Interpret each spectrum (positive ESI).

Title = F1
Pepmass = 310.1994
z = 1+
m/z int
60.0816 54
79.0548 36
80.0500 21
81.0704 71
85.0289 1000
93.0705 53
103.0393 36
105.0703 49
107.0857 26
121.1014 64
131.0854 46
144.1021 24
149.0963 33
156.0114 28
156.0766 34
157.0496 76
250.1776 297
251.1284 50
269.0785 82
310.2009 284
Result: Low-mass fragments fit 157.0496 C7H9O4+, 93.0705 C7H9+, 85.0289 C4H5O2+, 81.0704 C6H9+. Possible markers: 85.0289 (the acylcarnitine marker). No formula scored well. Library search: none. Observed at 3.7 min.

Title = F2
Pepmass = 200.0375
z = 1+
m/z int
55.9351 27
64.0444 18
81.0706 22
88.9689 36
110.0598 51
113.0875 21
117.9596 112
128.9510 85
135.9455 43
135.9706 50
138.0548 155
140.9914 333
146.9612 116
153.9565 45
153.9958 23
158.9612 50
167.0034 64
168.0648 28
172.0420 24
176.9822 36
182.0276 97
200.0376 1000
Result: Tentative composition C8H10NO3S+. This spectrum alone may not be enough to confirm it. Observed at 3.6 min.

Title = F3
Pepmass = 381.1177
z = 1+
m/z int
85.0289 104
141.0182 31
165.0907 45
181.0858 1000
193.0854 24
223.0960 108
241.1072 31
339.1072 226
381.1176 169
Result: Neutral losses: C2H2O to 339.1072. Low-mass fragments fit 85.0289 C4H5O2+. No formula scored well. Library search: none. Observed at 3.8 min.

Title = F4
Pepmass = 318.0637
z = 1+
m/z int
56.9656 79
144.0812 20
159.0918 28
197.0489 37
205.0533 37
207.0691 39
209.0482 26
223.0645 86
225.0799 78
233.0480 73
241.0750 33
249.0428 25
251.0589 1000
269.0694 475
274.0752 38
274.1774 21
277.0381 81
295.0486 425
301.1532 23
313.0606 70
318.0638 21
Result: Reads as metal adduct ion. Estimated probability 0.72. Observed at 3.1 min.

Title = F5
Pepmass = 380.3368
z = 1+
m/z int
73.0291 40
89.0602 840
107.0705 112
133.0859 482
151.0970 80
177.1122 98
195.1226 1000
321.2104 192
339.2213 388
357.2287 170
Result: Tentatively 3,6,9,12-Tetraoxatetracosan-1-ol, CCCCCCCCCCCCOCCOCCOCCOCCO or a related isomer (C20H42O5, [M+NH4]+). Likely class: Organooxygen compounds. Estimated probability 0.67. Observed at 7.0 min.
Annotated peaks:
73.0291: C3H5O2+
107.0705: C4H11O3+
151.0970: C6H15O4+
195.1226: C8H19O5+
Chance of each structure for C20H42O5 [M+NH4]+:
3,6,9,12-Tetraoxatetracosan-1-ol, CCCCCCCCCCCCOCCOCCOCCOCCO (67%)
2-[2-[2-(2-dodecan-2-yloxyethoxy)ethoxy]ethoxy]ethanol, CCCCCCCCCCC(C)OCCOCCOCCOCCO (9%)
2-[2-[2-(2-dodecan-3-yloxyethoxy)ethoxy]ethoxy]ethanol, CCCCCCCCCC(CC)OCCOCCOCCOCCO (6%)
something else (18%)

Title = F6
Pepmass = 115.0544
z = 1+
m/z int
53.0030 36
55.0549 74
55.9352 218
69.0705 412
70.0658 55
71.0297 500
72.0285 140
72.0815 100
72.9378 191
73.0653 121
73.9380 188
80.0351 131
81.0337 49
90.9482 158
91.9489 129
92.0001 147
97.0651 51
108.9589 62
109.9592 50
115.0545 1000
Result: No formula scored well. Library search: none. Observed at 4.9 min.

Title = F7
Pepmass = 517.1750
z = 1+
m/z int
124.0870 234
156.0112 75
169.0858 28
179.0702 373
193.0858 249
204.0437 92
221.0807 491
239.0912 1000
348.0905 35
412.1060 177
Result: Low-mass fragments fit 124.0870 C6H10N3+. Tentative formulas, best first: C24H29N4O7S+ (score 0.10, explains 100%). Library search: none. Observed at 4.3 min.

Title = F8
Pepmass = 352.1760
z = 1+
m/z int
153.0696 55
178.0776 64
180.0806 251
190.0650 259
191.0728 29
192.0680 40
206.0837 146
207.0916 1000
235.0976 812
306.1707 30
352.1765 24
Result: [M+H]+ of C19H21N5O2, probably CC(C)C(NCc1ccc(-c2ccccc2-c2nn[nH]n2)cc1)C(=O)O. Estimated probability 0.74. Observed at 5.2 min.
Annotated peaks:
153.0696: C12H9+
180.0806: C13H10N+
190.0650: C14H8N+
206.0837: C14H10N2+•
207.0916: C14H11N2+
235.0976: C14H11N4+
352.1765: C19H22N5O2+ precursor
Chance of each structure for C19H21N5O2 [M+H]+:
CC(C)C(NCc1ccc(-c2ccccc2-c2nn[nH]n2)cc1)C(=O)O (74%)
something else (26%)

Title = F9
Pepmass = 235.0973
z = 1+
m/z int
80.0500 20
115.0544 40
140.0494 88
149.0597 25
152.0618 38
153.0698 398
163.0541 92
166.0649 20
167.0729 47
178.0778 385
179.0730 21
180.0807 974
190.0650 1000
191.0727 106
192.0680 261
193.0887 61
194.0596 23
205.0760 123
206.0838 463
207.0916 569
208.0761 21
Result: Likely formula C14H10N4 ([M+H]+, ion C14H11N4+). Observed at 5.2 min.

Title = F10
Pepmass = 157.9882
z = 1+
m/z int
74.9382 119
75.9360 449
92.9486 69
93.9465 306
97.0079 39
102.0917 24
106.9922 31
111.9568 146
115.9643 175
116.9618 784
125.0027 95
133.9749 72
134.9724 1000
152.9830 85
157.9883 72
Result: Reads as inorganic or metal-containing ion. Estimated probability 0.80. Observed at 12.0 min.

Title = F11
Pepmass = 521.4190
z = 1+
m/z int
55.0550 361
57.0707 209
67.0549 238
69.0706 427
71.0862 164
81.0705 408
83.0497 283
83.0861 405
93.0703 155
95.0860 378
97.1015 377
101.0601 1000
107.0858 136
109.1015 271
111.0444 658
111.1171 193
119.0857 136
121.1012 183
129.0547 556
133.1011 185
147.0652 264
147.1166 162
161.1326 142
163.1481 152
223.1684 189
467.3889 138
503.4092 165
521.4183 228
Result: Tentative composition C32H57O5+. This scan alone may not settle the call. Estimated probability 0.71. Observed at 8.2 min.
Annotated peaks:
55.0550: C4H7+
57.0707: C4H9+
67.0549: C5H7+
69.0706: C5H9+
71.0862: C5H11+
81.0705: C6H9+
83.0497: C5H7O+
83.0861: C6H11+
93.0703: C7H9+
95.0860: C7H11+
97.1015: C7H13+
101.0601: C5H9O2+
107.0858: C8H11+
109.1015: C8H13+
111.0444: C6H7O2+
111.1171: C8H15+
119.0857: C9H11+
121.1012: C9H13+
129.0547: C6H9O3+
133.1011: C10H13+
147.0652: C6H11O4+
147.1166: C11H15+
161.1326: C12H17+
163.1481: C12H19+
467.3889: C32H51O2+
503.4092: C32H55O4+
521.4183: C32H57O5+ precursor

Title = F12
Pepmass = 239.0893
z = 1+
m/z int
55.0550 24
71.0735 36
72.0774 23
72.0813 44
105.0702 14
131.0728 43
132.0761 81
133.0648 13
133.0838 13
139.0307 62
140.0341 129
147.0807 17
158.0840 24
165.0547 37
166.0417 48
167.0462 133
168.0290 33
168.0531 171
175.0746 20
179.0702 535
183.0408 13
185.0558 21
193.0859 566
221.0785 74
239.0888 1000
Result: Tentative composition C10H16NaO5+. Another ion of the same compound would help confirm this. Observed at 2.7 min.

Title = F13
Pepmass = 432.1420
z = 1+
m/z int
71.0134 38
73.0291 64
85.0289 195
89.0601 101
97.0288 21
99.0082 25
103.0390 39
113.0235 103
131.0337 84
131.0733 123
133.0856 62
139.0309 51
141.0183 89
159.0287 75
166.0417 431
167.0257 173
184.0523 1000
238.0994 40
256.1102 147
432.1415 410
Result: Likely formula C19H26ClNO8 ([M+H]+, ion C19H27ClNO8+). Estimated probability 0.89. Observed at 2.6 min.
Annotated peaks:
73.0291: C3H5O2+
85.0289: C4H5O2+
89.0601: C4H9O2+
113.0235: C5H5O3+
131.0337: C5H7O4+
131.0733: C9H9N+•
133.0856: C6H13O3+
139.0309: C8H8Cl+
141.0183: C6H5O4+
159.0287: C6H7O5+
166.0417: C9H9ClN+
167.0257: C9H8ClO+
184.0523: C9H11ClNO+
238.0994: C13H17ClNO+
256.1102: C13H19ClNO2+
432.1415: C19H27ClNO8+ precursor
Chance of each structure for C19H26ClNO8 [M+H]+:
CC(NC(C)(C)COC1OC(C(=O)O)C(O)C(O)C1O)C(=O)c1cccc(Cl)c1 (in silico) (16%)
CC1NC(C)(C)COC1(OC1OC(C(=O)O)C(O)C(O)C1O)c1cccc(Cl)c1 (16%)
something else (68%)

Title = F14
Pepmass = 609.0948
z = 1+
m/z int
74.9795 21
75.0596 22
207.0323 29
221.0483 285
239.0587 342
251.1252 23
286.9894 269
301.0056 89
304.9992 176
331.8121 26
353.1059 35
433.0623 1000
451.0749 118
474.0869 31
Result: Tentative formulas, best first: C23H29O15S2+ (score 0.12, explains 85%). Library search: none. Observed at 3.2 min.

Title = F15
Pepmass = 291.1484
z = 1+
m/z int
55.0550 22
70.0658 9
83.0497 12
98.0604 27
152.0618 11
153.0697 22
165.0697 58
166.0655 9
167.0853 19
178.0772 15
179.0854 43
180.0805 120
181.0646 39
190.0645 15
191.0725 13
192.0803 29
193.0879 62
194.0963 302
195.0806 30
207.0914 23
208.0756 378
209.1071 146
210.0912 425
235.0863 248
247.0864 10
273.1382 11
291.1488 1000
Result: Neutral losses: C4H8 to 235.0863. Tentative formulas, best first: C19H19N2O+ (score 0.74, explains 83%); C11H23N4O3S+ (score 0.14, explains 97%). If right, neutral C19H18N2O, [M+H]+. If C19H19N2O+: fragment formulas: 235.0863 C15H11N2O+, 210.0912 C14H12NO+, 209.1071 C14H13N2+, 208.0756 C14H10NO+, 207.0914 C14H11N2+, 195.0806 C14H11O+, 194.0963 C14H12N+, 192.0803 C14H10N+, 181.0646 C13H9O+, 180.0805 C13H10N+, 179.0854 C14H11+, 167.0853 C13H11+, 165.0697 C13H9+, 153.0697 C12H9+, 98.0604 C5H8NO+, 55.0550 C4H7+. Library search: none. Observed at 5.2 min.

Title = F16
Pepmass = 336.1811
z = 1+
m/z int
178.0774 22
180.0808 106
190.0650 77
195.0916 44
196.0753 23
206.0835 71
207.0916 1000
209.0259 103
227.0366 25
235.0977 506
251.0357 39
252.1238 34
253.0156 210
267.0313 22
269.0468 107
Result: [M+H]+ of C19H21N5O, probably N-[[4-[2-(2H-tetrazol-5-yl)phenyl]phenyl]methyl]pentanamide, CCCCC(=O)NCc1ccc(-c2ccccc2-c2nn[nH]n2)cc1. Estimated probability 0.73. Observed at 4.4 min.
Annotated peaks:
180.0808: C13H10N+
190.0650: C14H8N+
195.0916: C13H11N2+
207.0916: C14H11N2+
235.0977: C14H11N4+
Chance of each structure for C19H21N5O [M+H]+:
N-[[4-[2-(2H-tetrazol-5-yl)phenyl]phenyl]methyl]pentanamide, CCCCC(=O)NCc1ccc(-c2ccccc2-c2nn[nH]n2)cc1 (73%)
something else (27%)

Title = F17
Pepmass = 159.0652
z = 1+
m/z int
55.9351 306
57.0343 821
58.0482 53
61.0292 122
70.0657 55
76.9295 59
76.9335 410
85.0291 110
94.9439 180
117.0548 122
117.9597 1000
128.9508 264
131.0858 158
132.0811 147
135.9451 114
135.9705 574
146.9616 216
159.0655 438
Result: Likely formula C7H10O4 ([M+H]+, ion C7H11O4+). Much of the strong signal is not assigned to this ion. Observed at 3.0 min.

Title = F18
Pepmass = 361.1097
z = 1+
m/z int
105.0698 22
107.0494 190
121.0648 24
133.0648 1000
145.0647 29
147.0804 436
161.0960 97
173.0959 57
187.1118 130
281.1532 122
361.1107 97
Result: Tentative composition C19H21O5S+. Estimated probability 0.67. Observed at 3.1 min.
Annotated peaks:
107.0494: C7H7O+
133.0648: C9H9O+
147.0804: C10H11O+
161.0960: C11H13O+
173.0959: C12H13O+
187.1118: C13H15O+
281.1532: C19H21O2+
361.1107: C19H21O5S+ precursor

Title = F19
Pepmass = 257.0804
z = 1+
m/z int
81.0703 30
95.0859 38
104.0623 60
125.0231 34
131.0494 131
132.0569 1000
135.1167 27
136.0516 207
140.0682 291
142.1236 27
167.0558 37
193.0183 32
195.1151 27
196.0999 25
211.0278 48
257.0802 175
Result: Tentative composition C15H13O4+. Estimated probability 0.64. Observed at 4.4 min.
Annotated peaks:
131.0494: C9H7O+
132.0569: C9H8O+•
136.0516: C8H8O2+•
257.0802: C15H13O4+ precursor

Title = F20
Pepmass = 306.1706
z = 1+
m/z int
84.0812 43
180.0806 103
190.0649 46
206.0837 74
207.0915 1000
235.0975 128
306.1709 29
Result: Likely formula C18H19N5 ([M+H]+, ion C18H20N5+). Estimated probability 0.76. Observed at 5.2 min.
Annotated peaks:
84.0812: C5H10N+
180.0806: C13H10N+
190.0649: C14H8N+
207.0915: C14H11N2+
235.0975: C14H11N4+
306.1709: C18H20N5+ precursor
Chance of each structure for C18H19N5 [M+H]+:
C=CCN(C)Cc1ccc(-c2ccccc2-c2nn[nH]n2)cc1 (in silico) (6%)
CC(C)C=NCc1ccc(-c2ccccc2-c2nn[nH]n2)cc1 (5%)
something else (89%)

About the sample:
Source: Homo sapiens
Acquired on: Q Exactive
This injection: material: blood plasma; method: C18 reverse phase, positive mode, Q Exactive; clinical group: healthy; extract: methanol-water (4:1)
Dataset: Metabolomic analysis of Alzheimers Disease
